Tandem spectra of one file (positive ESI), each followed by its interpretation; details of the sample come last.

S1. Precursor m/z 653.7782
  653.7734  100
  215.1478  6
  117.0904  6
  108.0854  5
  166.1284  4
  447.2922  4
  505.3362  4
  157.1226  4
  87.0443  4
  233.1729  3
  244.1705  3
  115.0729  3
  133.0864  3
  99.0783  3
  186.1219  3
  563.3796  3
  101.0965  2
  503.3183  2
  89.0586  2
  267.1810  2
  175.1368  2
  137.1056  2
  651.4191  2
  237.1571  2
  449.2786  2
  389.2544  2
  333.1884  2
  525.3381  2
Low-mass fragments fit 157.1226 C9H17O2+, 133.0864 C6H13O3+, 101.0965 C6H13O+, 87.0443 C4H7O2+. Possible markers: 133.0864 (polyethylene glycol unit). It comes off at 8.8 min.

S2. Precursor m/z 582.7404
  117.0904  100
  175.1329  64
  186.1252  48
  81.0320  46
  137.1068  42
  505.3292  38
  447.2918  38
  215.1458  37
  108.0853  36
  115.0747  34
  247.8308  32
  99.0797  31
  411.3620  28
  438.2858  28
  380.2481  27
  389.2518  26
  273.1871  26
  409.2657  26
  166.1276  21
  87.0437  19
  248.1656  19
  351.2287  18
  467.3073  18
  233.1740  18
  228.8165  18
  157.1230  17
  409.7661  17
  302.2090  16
Low-mass fragments fit 137.1068 C8H13N2+, 87.0437 C4H7O2+. It comes off at 8.8 min.

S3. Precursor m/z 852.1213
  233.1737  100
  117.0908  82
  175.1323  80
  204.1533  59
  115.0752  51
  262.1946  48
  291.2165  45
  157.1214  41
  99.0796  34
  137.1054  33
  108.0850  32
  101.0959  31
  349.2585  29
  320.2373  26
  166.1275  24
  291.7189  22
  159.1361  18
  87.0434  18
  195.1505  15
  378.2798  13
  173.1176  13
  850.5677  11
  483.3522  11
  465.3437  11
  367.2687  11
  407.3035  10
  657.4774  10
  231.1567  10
Low-mass fragments fit 173.1176 C9H17O3+, 117.0908 C6H13O2+, 115.0752 C6H11O2+, 101.0959 C6H13O+, 87.0434 C4H7O2+. It comes off at 8.8 min.

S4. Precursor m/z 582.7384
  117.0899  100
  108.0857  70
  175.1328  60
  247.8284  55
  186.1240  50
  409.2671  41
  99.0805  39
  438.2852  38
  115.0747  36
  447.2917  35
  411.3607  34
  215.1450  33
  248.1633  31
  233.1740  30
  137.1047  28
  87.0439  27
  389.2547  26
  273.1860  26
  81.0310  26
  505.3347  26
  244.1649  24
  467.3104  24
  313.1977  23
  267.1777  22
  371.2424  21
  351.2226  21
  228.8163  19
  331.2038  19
Low-mass fragments fit 99.0805 C6H11O+, 87.0439 C4H7O2+. It comes off at 8.8 min.

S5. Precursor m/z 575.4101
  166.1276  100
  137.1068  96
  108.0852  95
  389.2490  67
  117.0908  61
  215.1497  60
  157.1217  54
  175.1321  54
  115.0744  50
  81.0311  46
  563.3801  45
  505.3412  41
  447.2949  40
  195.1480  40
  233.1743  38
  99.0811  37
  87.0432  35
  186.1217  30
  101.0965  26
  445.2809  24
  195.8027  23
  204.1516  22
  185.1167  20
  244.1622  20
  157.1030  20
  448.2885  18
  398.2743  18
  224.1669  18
Low-mass fragments fit 137.1068 C8H13N2+, 117.0908 C6H13O2+, 101.0965 C6H13O+, 87.0432 C4H7O2+. It comes off at 8.8 min.

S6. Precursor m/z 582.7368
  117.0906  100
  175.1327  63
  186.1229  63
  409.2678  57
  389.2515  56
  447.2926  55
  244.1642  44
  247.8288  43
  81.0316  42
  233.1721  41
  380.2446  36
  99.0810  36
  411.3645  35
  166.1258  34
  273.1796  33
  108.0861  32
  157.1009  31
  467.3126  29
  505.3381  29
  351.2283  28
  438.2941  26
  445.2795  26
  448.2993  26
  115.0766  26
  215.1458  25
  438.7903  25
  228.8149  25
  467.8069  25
Low-mass fragments fit 157.1009 C12H13+. It comes off at 8.8 min.

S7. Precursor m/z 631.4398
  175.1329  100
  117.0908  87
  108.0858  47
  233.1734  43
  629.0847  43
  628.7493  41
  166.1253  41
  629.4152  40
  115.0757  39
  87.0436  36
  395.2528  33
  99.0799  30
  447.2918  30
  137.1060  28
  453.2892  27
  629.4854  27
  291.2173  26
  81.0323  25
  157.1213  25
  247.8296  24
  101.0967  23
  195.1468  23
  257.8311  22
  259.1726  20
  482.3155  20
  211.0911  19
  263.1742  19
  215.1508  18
Low-mass fragments fit 117.0908 C6H13O2+, 115.0757 C6H11O2+, 87.0436 C4H7O2+. It comes off at 8.8 min.

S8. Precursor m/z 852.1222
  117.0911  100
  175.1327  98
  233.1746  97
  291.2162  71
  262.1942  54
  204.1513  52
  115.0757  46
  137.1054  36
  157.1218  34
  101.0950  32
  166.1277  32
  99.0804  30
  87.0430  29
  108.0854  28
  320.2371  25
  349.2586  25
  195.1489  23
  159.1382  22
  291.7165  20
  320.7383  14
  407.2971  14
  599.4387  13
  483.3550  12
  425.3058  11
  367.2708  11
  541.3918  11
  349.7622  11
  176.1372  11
Low-mass fragments fit 159.1382 C9H19O2+, 117.0911 C6H13O2+, 115.0757 C6H11O2+, 99.0804 C6H11O+. It comes off at 8.8 min.
